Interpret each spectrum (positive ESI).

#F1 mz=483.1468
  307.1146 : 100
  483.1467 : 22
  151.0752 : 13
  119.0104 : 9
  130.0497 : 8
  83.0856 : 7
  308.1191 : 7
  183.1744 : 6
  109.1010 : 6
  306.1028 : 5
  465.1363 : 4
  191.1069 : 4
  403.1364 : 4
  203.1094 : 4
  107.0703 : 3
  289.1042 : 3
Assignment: C20H28NaO12+; most likely C20H28O12 as [M+Na]+. No structure assigned. Confidence 0.73. tR 3.2 min.

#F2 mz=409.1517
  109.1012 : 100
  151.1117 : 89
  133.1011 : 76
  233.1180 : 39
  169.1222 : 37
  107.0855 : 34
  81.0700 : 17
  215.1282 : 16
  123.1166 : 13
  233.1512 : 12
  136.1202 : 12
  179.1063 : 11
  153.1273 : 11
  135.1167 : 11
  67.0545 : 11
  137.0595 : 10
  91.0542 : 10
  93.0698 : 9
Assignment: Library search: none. Tentative formulas, best first: C17H29O9S+, score 0.79. By mass alone: 151.1117 C10H15O+, 133.1011 C10H13+, 109.1012 C8H13+. tR 3.2 min.

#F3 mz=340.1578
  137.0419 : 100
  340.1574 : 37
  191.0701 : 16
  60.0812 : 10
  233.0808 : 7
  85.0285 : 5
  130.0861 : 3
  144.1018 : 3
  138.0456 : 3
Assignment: C17H26NO4S+; most likely C17H26NO4S as [M]+. No structure assigned. Confidence 0.76. tR 3.3 min.
Structure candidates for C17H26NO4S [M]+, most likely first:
CSC(CC(=O)OC(CC(=O)O)C[N+](C)(C)C)c1ccccc1 (in silico), p=0.16
other, p=0.84

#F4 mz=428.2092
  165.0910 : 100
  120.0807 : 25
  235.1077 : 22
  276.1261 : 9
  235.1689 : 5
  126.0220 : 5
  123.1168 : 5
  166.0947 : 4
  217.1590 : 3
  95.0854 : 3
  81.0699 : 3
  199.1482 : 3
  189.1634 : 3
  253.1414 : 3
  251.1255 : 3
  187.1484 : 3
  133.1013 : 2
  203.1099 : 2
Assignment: C21H34NO6S+; most likely C21H33NO6S as [M+H]+. No structure assigned. Confidence 0.83. tR 3.3 min.
Structure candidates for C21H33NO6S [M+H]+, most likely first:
Cc1c(C)c2c(c(C)c1O)CCC(C)(CCCC(C)C(=O)NCCS(=O)(=O)O)O2 (in silico), p=0.12
other, p=0.88

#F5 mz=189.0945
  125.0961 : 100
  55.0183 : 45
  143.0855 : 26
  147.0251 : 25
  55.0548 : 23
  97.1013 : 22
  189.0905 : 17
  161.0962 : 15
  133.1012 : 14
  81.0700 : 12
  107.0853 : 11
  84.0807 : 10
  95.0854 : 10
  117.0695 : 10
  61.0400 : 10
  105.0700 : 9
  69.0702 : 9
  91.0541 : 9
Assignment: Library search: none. Formula: undetermined. By mass alone: 125.0961 C8H13O+, 55.0548 C4H7+, 55.0183 C3H3O+. tR 3.3 min.

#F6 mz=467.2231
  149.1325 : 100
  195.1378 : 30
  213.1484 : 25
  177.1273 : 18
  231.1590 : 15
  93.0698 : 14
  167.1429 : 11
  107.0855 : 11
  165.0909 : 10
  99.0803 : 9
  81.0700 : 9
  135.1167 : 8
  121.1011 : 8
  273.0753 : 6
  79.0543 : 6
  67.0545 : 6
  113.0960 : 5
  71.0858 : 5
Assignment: Tentative composition C19H35N2O11+. Confidence 0.77. tR 3.3 min.

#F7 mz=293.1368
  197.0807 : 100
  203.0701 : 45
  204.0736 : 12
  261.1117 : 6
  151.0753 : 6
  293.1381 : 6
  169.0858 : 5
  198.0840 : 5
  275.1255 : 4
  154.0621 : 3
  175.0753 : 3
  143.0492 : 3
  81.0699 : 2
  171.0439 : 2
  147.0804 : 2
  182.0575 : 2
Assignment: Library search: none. Tentative formulas, best first: C16H21O5+, score 0.67. Top candidate: [M+H]+ of C16H20O5. tR 3.3 min.

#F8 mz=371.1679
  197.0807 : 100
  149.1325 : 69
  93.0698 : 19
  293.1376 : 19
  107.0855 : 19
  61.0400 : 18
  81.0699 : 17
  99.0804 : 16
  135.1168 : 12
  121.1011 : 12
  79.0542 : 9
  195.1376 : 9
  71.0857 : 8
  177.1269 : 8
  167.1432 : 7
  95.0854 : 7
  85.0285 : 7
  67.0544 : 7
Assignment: Tentative composition C18H27O8+. This ion alone may not settle the call. Confidence 0.66. tR 3.3 min.

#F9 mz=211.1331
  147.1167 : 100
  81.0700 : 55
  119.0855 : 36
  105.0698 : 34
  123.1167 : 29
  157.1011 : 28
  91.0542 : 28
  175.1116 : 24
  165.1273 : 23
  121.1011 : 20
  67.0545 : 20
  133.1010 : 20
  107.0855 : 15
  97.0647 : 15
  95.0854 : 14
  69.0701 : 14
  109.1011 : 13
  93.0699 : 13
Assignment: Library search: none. Formula: undetermined. Mass differences fit 2 H2O to 175.1116, CH2O2 to 165.1273, 3 H2O to 157.1011, CH2O2 + H2O to 147.1167. By mass alone: 147.1167 C11H15+, 119.0855 C9H11+, 81.0700 C6H9+. tR 3.3 min.

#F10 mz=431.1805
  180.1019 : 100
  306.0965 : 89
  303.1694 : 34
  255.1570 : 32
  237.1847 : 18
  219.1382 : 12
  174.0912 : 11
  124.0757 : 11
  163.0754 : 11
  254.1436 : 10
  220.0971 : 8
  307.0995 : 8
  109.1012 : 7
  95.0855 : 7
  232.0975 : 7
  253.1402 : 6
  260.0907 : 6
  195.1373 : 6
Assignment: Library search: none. Formula: undetermined. By mass alone: 124.0757 C7H10NO+, 109.1012 C8H13+, 95.0855 C7H11+. tR 3.4 min.

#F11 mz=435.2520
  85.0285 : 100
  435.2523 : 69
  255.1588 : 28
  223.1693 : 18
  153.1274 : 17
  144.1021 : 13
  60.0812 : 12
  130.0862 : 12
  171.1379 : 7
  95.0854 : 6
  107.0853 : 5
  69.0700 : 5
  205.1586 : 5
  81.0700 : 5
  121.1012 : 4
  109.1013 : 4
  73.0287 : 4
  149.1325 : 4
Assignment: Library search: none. Tentative formulas, best first: C20H39N2O6S+, score 0.60. Top candidate: [M+H]+ of C20H38N2O6S. By mass alone: 153.1274 C10H17O+, 144.1021 C7H14NO2+, 85.0285 C4H5O2+. Possible markers: 85.0285 (the acylcarnitine marker). tR 3.4 min.

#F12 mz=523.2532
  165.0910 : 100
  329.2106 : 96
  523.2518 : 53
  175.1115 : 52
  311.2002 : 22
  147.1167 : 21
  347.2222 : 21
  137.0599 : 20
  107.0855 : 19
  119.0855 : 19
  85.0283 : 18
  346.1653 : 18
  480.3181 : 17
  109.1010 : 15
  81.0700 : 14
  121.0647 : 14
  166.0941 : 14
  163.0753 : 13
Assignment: C27H39O10+; most likely C27H38O10 as [M+H]+. No structure assigned. Class: Steroids and steroid derivatives. Confidence 0.86. tR 3.4 min.

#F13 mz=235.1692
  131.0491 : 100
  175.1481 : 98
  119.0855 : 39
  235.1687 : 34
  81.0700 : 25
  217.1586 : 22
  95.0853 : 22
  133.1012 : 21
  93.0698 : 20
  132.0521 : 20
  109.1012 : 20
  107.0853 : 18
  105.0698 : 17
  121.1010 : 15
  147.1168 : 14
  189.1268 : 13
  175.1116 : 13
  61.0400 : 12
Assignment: Composition C15H23O2+; not identified further. Confidence 1.00. tR 3.4 min.

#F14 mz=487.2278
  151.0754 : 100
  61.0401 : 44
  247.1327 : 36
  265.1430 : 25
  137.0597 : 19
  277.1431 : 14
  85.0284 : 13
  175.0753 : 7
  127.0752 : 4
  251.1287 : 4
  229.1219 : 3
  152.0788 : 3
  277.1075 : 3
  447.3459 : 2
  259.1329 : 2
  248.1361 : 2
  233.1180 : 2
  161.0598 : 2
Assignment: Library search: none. Tentative formulas, best first: C22H35N2O10+, score 0.57. By mass alone: 85.0284 C4H5O2+. tR 3.4 min.

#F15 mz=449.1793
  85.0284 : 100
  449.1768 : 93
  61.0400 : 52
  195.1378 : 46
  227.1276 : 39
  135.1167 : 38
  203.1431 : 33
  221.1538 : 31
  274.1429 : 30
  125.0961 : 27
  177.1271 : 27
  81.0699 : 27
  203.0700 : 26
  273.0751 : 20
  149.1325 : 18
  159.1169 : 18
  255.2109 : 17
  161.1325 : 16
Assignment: C21H30NaO9+; most likely C21H30O9 as [M+Na]+. No structure assigned. This ion alone may not settle the call. Confidence 0.84. tR 3.4 min.

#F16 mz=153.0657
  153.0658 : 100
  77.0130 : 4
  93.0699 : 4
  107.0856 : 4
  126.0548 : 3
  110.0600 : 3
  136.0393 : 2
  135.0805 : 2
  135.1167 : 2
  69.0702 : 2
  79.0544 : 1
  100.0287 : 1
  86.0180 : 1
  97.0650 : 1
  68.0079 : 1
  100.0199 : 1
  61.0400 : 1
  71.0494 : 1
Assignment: [M+H]+ of C7H8N2O2; best candidate, uncertain: N1-Methyl-2-pyridone-5-carboxamide, Cn1cc(C(N)=O)ccc1=O. Confidence 0.65. tR 3.4 min.
Structure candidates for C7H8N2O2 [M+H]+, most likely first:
N1-Methyl-2-pyridone-5-carboxamide, Cn1cc(C(N)=O)ccc1=O, p=0.65
4-hydroxy-3-methanimidoyl-1-methylpyridin-2-one, Cn1ccc(O)c(C=N)c1=O, p=0.05
other, p=0.30

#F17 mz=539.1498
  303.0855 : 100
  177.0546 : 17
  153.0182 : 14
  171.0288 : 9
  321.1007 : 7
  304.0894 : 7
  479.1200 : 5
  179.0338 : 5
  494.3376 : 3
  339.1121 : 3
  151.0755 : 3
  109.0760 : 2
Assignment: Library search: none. Tentative formulas, best first: C23H27N2O13+, score 0.86. By mass alone: 171.0288 C7H7O5+. tR 3.4 min.

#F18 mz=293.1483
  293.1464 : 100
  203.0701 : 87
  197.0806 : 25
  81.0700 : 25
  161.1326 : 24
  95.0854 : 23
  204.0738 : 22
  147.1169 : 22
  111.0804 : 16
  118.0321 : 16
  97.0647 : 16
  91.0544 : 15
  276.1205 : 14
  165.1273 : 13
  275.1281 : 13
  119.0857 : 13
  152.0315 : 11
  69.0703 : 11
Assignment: C13H22N2NaO4+; most likely C13H22N2O4 as [M+Na]+. No structure assigned. This scan alone may not settle the call. Confidence 0.71. tR 3.4 min.

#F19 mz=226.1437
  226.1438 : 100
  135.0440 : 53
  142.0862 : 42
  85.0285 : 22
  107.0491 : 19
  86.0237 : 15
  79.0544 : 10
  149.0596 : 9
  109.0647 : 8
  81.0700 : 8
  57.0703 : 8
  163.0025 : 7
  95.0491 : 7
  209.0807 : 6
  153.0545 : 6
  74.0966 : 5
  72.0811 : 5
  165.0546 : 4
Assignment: Composition C12H20NO3+; not identified further. Confidence 0.99. tR 3.4 min.

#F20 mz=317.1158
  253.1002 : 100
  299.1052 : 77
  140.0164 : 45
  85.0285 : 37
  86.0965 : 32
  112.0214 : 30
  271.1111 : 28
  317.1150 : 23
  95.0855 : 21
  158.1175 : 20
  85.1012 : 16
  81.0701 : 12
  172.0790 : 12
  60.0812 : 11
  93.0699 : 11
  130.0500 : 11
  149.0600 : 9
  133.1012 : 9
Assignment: Tentative composition C13H21N2O5S+. Confidence 0.84. tR 3.5 min.

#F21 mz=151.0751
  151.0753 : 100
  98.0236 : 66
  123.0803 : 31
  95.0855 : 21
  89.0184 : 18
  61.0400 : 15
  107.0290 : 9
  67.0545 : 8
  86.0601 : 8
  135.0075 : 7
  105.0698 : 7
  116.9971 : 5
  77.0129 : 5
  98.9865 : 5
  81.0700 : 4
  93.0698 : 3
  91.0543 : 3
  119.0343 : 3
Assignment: Composition C9H11O2+; not identified further. tR 3.5 min.

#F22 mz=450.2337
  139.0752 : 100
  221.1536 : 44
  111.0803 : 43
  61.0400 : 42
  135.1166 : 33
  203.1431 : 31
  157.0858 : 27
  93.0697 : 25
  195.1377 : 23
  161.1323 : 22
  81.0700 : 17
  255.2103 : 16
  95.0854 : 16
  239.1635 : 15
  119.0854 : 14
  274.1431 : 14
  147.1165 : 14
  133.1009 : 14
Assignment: C20H36NO10+; most likely C20H32O10 as [M+NH4]+. No structure assigned. This scan alone may not settle the call. Confidence 0.75. tR 3.5 min.

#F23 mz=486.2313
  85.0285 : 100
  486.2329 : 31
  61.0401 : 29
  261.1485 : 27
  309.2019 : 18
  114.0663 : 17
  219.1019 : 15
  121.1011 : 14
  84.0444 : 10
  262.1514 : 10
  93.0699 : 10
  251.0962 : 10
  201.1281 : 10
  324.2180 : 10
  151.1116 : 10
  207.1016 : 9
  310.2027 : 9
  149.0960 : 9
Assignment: C23H36NO10+; most likely C23H35NO10 as [M+H]+. No structure assigned. This scan alone may not settle the call. Confidence 0.80. tR 3.5 min.

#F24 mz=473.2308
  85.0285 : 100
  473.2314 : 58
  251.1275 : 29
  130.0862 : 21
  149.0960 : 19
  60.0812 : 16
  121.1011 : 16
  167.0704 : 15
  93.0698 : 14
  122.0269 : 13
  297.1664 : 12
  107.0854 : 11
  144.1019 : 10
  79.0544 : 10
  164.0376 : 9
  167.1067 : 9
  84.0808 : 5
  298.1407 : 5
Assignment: Tentative composition C22H37N2O7S+. Confidence 0.78. tR 3.5 min.
Structure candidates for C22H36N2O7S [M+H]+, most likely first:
CCC=CCC=CC(CC(=O)OC(CC(=O)[O-])C[N+](C)(C)C)SCC(NC(C)=O)C(=O)O (in silico), p=0.13
other, p=0.87

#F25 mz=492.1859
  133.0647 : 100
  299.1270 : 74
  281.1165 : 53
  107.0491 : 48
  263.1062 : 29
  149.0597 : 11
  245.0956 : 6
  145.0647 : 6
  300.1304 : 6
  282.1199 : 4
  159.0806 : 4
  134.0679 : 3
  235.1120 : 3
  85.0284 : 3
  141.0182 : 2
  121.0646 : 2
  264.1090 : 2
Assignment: [M+NH4]+ of C24H26O10; a weak lead is Enterolactone 3''-glucuronide, O=C1OCC(Cc2cccc(OC3OC(C(=O)O)C(O)C(O)C3O)c2)C1Cc1cccc(O)c1 or something close to it. Class: Lignan glycosides. Confidence 0.52. tR 3.5 min.
Structure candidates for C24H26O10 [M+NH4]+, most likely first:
Enterolactone 3''-glucuronide, O=C1OCC(Cc2cccc(OC3OC(C(=O)O)C(O)C(O)C3O)c2)C1Cc1cccc(O)c1, p=0.26
Enterolactone 3'-glucuronide, O=C1OCC(Cc2cccc(O)c2)C1Cc1cccc(OC2OC(C(=O)O)C(O)C(O)C2O)c1, p=0.24
other, p=0.50

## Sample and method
Source: Homo sapiens
Mass spectrometer: Q Exactive
Sample: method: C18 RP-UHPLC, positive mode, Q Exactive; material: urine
Project: IIN - Seed Urine Data
Repository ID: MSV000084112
